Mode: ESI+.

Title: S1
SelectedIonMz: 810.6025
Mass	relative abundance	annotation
146.985	4	C4H4O4P+
184.073	100	C5H15NO4P+
185.078	6
200.955	5
256.977	6
270.986	4
438.163	4
496.578	4
525.901	5
531.355	4
605.556	4
675.785	5
808.571	4
810.592	9	C46H85NO8P+ precursor
END
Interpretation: Probably PC 38:4, C46H84NO8P, as [M+H]+. Retention time: 726 s.

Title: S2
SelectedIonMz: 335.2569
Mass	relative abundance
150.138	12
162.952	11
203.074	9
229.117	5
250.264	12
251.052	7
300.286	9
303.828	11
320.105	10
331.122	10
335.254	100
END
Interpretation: Tentative composition C19H36NaO3+. Another ion of the same compound would help confirm this. Retention time: 732 s.

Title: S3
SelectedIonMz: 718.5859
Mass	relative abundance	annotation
116.055	7
124.997	8
184.073	100	C5H15NO4P+
185.079	7	C9H13O4+
242.204	9
243.184	9
263.132	7
409.051	8
575.538	14	C38H71O3+
702.475	7
716.448	10
716.570	8
716.631	9
718.591	15
END
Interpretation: Tentative composition C40H81NO7P+. A better scan would help confirm this. Retention time: 744 s.

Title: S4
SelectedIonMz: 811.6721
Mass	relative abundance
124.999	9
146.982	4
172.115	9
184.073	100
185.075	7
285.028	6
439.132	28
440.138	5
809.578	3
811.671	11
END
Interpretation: Probably SM 42:3;O2, C47H91N2O6P, as [M+H]+. Retention time: 755 s.

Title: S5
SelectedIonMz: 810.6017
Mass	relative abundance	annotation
125.000	7	C2H6O4P+
146.982	7	C4H4O4P+
150.126	13	C10H16N+
158.965	6
184.074	100
185.073	7
226.951	6
262.258	4
265.255	9	C18H33O+
270.970	4
526.321	4
603.544	4
628.549	6
808.576	12
END
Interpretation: Probably PC 38:4, C46H84NO8P, as [M+H]+. Retention time: 779 s.

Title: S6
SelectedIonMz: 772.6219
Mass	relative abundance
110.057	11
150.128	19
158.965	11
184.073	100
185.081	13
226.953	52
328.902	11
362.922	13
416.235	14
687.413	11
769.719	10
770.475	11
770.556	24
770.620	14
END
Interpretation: Tentatively the lipid PC O-36:2 (C44H86NO7P, [M+H]+). Retention time: 783 s.

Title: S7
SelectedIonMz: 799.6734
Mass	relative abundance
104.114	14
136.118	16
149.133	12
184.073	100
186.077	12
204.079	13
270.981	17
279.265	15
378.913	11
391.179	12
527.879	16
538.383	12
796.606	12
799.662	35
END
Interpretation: Likely formula C46H91N2O6P ([M+H]+, ion C46H92N2O6P+). Retention time: 785 s.

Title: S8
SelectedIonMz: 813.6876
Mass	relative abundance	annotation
146.982	23
150.129	11	C10H16N+
184.073	100
185.076	14
200.953	10
245.183	9	C12H25N2O3+
250.267	8
326.133	8
336.943	7
362.933	10
748.502	12
810.599	9
811.600	11
811.666	15
END
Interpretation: Tentatively the lipid SM 42:2;O2 (C47H93N2O6P, [M+H]+). Retention time: 788 s.

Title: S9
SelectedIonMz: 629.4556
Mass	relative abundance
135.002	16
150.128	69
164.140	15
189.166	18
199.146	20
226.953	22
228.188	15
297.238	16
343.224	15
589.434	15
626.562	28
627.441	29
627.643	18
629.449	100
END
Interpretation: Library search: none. Formula: undetermined. Fragments with one fitting formula: 150.128 C10H16N+. Retention time: 792 s.

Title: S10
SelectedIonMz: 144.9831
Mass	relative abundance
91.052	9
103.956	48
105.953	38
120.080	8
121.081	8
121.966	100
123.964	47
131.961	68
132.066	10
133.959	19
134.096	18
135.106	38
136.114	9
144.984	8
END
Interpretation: Likely inorganic or metal-containing ion. Retention time: 798 s.

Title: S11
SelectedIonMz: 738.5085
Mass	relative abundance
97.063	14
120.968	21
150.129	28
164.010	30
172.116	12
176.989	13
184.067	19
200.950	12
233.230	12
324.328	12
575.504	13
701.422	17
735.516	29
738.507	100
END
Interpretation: Tentative composition C39H74NNaO8P+. A better scan would help confirm this. Retention time: 802 s.

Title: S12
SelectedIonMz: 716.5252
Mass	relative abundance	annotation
149.131	14	C11H17+
150.126	32	C10H16N+
184.071	20
189.140	13
251.236	27	C17H31O+
325.270	14	C20H37O3+
560.497	17
575.503	100	C37H67O4+
576.502	37
577.512	14
577.549	30
712.497	17
713.485	16
716.518	54	C39H75NO8P+ precursor
END
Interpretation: Tentative composition C39H75NO8P+. Likely class: Glycerophospholipids. Retention time: 802 s.

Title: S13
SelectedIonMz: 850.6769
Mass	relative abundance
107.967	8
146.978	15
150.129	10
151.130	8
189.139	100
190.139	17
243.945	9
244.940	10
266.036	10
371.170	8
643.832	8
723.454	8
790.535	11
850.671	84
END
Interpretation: Composition C48H93NNaO9+; not identified further. Another ion of the same compound would help confirm this. Some main peaks are unassigned, so the spectrum may be mixed. Retention time: 809 s.

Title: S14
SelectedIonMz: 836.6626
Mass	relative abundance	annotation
173.077	83	C6H14NaO4+
184.074	21
217.106	15
226.950	17
302.213	9	C19H28NO2+
310.939	11
566.882	17
567.114	10
634.869	10
652.601	13
653.621	13
702.860	12
833.643	16
836.660	100	C47H91NNaO9+ precursor
END
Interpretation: Tentatively the lipid HexCer 41:1;O3 (C47H91NO9, [M+Na]+). Another ion of the same compound would help confirm this. Retention time: 817 s.

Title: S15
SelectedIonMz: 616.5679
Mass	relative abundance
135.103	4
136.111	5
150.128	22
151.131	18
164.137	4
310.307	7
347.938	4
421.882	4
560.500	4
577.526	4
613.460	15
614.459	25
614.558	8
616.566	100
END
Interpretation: Tentative composition C38H75NNaO3+. Another ion of the same compound would help confirm this. Retention time: 821 s.

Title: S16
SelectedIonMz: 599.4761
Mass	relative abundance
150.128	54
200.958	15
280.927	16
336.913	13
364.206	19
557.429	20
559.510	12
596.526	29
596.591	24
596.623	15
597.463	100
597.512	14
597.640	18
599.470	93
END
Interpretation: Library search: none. Formula: undetermined. Precursor loses C3H6 to 557.429. Fragments with one fitting formula: 150.128 C10H16N+. Retention time: 824 s.

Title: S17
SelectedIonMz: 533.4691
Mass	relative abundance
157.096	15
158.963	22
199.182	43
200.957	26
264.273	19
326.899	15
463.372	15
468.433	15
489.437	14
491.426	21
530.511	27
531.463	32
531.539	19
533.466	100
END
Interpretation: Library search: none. Formula: undetermined. Retention time: 826 s.

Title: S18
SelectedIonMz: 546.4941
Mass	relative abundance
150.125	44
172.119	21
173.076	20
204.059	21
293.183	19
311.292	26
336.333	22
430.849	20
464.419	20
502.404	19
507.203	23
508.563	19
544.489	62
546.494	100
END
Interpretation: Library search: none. Formula: undetermined. Retention time: 835 s.

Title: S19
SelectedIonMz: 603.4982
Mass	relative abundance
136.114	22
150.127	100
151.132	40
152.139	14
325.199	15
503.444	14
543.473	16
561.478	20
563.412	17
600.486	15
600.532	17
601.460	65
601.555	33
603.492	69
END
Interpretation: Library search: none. Formula: undetermined. Precursor loses C2H4O2 to 543.473. Fragments with one fitting formula: 136.114 C9H14N+. Retention time: 838 s.

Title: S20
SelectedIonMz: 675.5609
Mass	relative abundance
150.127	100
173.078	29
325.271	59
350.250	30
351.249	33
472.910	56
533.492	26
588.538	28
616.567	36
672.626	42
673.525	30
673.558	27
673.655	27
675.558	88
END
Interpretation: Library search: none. Formula: undetermined. Retention time: 841 s.

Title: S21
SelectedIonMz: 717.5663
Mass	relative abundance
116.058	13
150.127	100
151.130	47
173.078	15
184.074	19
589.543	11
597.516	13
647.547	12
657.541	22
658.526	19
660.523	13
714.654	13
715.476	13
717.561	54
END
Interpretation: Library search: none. Formula: undetermined. Precursor loses C2H4O2 to 657.541. Retention time: 842 s.

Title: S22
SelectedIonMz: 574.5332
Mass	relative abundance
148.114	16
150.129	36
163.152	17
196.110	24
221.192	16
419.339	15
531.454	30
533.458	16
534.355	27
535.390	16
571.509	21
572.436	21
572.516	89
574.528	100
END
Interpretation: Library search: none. Formula: undetermined. Fragments with one fitting formula: 150.129 C10H16N+. Retention time: 845 s.

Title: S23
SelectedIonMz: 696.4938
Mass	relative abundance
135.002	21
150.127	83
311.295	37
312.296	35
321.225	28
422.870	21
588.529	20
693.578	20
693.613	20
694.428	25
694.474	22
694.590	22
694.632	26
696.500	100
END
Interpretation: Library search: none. Formula: undetermined. Retention time: 846 s.

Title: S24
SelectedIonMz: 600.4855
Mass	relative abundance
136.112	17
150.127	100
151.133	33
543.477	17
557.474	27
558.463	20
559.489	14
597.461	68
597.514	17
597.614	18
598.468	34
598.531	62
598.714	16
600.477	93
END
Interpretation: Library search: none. Formula: undetermined. Precursor loses HNCO to 557.474. Retention time: 858 s.

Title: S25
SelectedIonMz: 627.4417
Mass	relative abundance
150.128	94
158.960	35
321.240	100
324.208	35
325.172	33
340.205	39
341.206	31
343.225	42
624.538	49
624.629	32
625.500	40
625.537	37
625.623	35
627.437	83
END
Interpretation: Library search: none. Formula: undetermined. Fragments with one fitting formula: 150.128 C10H16N+. Retention time: 859 s.

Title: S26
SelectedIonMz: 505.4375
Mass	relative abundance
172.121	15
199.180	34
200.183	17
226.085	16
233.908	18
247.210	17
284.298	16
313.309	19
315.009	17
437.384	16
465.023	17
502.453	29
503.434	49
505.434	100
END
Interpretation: Tentative composition C29H58N2NaO3+. A better scan would help confirm this. Retention time: 863 s.

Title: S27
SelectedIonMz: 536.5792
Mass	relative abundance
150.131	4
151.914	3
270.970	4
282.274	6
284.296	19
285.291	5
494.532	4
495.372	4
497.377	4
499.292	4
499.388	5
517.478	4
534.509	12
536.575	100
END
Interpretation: Tentative composition C36H74NO+. A better scan would help confirm this. Retention time: 863 s.

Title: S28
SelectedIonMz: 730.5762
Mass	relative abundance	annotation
135.099	18	C6H15O3+
136.112	18	C9H14N+
150.128	100	C10H16N+
172.113	16	C12H14N+
184.076	18	C12H10NO+
204.090	17
236.052	20
589.559	42	C39H73O3+
590.556	21
591.571	26	C39H75O3+
592.599	18
727.590	18
728.510	17
728.581	17
END
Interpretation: Tentative composition C41H81NO7P+. Retention time: 868 s.

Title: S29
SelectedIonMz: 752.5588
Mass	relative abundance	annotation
136.109	10	C7H15NNa+
150.129	100	C10H16N+
164.143	11	C11H18N+
173.077	11	C6H14NaO4+
216.921	12
226.952	12
556.863	11
595.451	11
611.523	12
619.525	13
709.510	19	C39H75NaO7P+ (C2H5N lost)
749.187	11
749.569	15
752.553	79	C41H80NNaO7P+ precursor
END
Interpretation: Tentatively the lipid PE O-36:2 (C41H80NO7P, [M+Na]+). Another ion of the same compound would help confirm this. Retention time: 869 s.

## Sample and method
Species: Veillonella sp. 6127
Instrument: maXis
Material: biofilm extract
Data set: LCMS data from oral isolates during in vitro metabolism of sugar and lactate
